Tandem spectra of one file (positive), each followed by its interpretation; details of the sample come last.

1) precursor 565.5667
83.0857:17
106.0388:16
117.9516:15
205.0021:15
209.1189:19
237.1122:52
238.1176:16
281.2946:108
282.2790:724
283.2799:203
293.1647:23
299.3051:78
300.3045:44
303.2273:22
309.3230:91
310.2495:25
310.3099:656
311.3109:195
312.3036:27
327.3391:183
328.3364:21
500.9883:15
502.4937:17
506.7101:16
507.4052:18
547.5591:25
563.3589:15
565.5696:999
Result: Likely N-[2-(hexadecanoylamino)ethyl]octadecanamide, CCCCCCCCCCCCCCCCCC(=O)NCCNC(=O)CCCCCCCCCCCCCCC or a close isomer (C36H72N2O2, [M+H]+). Confidence 0.72. RT 441 s.
Candidates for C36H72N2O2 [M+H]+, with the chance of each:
N-[2-(hexadecanoylamino)ethyl]octadecanamide, CCCCCCCCCCCCCCCCCC(=O)NCCNC(=O)CCCCCCCCCCCCCCC: 0.72
other: 0.28
Annotated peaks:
m/z 281.2946 C18H37N2+
m/z 282.2790 C18H36NO+
m/z 299.3051 C18H39N2O+
m/z 309.3230 C20H41N2+
m/z 310.3099 C20H40NO+
m/z 327.3391 C20H43N2O+
m/z 565.5696 C36H73N2O2+ (precursor)

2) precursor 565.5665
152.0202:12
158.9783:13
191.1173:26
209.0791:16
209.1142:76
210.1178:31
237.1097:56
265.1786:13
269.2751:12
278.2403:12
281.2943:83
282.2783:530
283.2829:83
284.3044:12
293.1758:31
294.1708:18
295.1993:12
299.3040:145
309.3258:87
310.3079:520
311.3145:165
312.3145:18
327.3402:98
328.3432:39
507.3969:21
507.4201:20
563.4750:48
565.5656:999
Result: Likely N-[2-(hexadecanoylamino)ethyl]octadecanamide, CCCCCCCCCCCCCCCCCC(=O)NCCNC(=O)CCCCCCCCCCCCCCC or a close isomer (C36H72N2O2, [M+H]+). Confidence 0.71. RT 442 s.
Candidates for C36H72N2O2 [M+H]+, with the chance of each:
N-[2-(hexadecanoylamino)ethyl]octadecanamide, CCCCCCCCCCCCCCCCCC(=O)NCCNC(=O)CCCCCCCCCCCCCCC: 0.71
other: 0.29
Annotated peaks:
m/z 281.2943 C18H37N2+
m/z 282.2783 C18H36NO+
m/z 299.3040 C18H39N2O+
m/z 309.3258 C20H41N2+
m/z 310.3079 C20H40NO+
m/z 565.5656 C36H73N2O2+ (precursor)

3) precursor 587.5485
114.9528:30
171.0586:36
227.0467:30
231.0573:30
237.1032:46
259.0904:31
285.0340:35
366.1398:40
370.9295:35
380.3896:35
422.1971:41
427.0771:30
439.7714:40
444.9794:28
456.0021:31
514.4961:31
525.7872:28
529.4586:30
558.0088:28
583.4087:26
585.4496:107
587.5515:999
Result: Composition C36H72N2NaO2+; not identified further. Another ion of the same compound would help confirm this. RT 442 s.

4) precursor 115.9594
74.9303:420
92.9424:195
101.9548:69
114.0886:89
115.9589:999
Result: Reads as inorganic or metal-containing ion. Confidence 0.80. RT 446 s.

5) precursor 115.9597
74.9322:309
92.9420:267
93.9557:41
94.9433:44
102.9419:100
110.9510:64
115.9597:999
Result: Reads as inorganic or metal-containing ion. Confidence 0.80. RT 446 s.

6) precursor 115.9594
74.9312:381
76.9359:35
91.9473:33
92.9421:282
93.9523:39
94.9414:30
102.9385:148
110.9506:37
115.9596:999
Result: Reads as inorganic or metal-containing ion. Confidence 0.80. RT 447 s.

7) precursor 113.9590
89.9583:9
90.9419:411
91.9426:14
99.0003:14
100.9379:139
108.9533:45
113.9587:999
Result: Reads as inorganic or metal-containing ion. A better scan would help confirm this. Confidence 0.77. RT 452 s.

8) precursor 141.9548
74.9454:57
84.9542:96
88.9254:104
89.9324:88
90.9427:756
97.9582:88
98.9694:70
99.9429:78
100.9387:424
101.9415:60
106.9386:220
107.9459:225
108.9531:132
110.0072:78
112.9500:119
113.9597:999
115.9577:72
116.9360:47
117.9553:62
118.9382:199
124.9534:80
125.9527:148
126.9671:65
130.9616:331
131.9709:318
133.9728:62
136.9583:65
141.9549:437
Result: Reads as inorganic or metal-containing ion. Confidence 0.80. RT 453 s.

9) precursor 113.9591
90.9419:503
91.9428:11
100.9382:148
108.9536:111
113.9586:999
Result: Reads as inorganic or metal-containing ion. Confidence 0.80. RT 453 s.

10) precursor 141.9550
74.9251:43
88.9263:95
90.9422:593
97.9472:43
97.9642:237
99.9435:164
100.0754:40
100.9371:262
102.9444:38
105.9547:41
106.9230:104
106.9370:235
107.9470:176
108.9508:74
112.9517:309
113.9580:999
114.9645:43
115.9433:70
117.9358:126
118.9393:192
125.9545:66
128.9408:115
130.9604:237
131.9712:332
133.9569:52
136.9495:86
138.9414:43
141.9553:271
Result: Reads as inorganic or metal-containing ion. Confidence 0.80. RT 453 s.

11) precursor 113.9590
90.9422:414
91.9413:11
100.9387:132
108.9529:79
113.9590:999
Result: Reads as inorganic or metal-containing ion. A better scan would help confirm this. Confidence 0.78. RT 454 s.

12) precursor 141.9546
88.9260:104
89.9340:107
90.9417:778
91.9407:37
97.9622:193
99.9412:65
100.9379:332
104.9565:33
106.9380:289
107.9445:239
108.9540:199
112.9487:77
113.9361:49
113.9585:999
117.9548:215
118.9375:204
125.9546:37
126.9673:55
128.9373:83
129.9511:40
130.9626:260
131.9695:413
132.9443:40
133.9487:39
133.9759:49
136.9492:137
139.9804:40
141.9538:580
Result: Reads as inorganic or metal-containing ion. Confidence 0.80. RT 454 s.

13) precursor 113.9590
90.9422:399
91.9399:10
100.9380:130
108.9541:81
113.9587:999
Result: Reads as inorganic or metal-containing ion. A better scan would help confirm this. Confidence 0.78. RT 455 s.

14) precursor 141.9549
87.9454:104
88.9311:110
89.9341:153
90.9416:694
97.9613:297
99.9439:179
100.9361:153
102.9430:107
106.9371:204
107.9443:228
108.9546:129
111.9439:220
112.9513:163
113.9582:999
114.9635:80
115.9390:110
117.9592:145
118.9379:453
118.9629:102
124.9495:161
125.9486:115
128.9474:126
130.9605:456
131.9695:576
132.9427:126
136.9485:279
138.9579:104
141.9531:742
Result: Reads as inorganic or metal-containing ion. Confidence 0.80. RT 456 s.

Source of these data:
Mass spectrometer: maXis
This injection: run type: blank
Study: DrugMetabolism
Tags: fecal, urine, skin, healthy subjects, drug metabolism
